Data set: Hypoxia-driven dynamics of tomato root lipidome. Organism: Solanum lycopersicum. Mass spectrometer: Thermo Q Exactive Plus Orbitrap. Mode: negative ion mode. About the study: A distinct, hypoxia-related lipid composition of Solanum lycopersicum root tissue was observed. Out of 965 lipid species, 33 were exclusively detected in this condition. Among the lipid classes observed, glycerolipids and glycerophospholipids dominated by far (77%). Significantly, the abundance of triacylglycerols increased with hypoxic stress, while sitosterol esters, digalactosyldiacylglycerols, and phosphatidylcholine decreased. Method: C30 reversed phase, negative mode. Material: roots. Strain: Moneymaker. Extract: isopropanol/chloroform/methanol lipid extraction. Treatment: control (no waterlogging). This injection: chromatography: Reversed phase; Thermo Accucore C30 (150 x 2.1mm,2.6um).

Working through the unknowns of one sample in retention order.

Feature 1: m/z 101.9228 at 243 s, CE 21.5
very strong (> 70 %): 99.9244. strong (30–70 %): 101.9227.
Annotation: Likely inorganic or metal-containing ion. A better scan would help confirm this. Confidence 0.78. The spectrum may be mixed.

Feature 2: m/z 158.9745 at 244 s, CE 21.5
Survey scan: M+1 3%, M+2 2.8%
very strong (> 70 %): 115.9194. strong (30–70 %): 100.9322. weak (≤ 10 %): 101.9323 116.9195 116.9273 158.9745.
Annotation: Likely inorganic or metal-containing ion. Confidence 0.80.

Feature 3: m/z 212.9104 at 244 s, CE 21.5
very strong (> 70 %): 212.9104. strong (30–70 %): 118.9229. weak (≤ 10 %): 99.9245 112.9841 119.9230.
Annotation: Likely inorganic or metal-containing ion. Confidence 0.80.

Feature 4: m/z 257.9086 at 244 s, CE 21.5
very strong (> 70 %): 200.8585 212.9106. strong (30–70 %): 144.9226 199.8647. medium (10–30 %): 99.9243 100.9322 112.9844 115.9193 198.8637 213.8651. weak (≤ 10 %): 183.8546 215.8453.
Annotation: Likely inorganic or metal-containing ion. Confidence 0.80.

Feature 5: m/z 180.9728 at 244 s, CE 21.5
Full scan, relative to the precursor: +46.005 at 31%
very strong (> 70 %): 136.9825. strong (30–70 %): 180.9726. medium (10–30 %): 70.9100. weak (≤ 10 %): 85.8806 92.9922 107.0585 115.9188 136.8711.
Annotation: Likely inorganic or metal-containing ion. Confidence 0.80.

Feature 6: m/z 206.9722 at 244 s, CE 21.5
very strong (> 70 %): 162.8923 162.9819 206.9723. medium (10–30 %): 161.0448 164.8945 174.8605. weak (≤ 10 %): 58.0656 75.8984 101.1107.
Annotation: Likely inorganic or metal-containing ion. Confidence 0.80. The spectrum may be mixed.

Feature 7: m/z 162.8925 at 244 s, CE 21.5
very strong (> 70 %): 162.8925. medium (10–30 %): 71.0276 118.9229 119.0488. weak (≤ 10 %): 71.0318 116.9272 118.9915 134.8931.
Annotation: Likely inorganic or metal-containing ion. A better scan would help confirm this. Confidence 0.78. The spectrum may be mixed.

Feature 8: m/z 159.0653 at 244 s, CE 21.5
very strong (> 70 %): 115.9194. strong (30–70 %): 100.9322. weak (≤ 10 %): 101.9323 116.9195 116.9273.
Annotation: Likely inorganic or metal-containing ion. Confidence 0.80. The spectrum may be mixed.
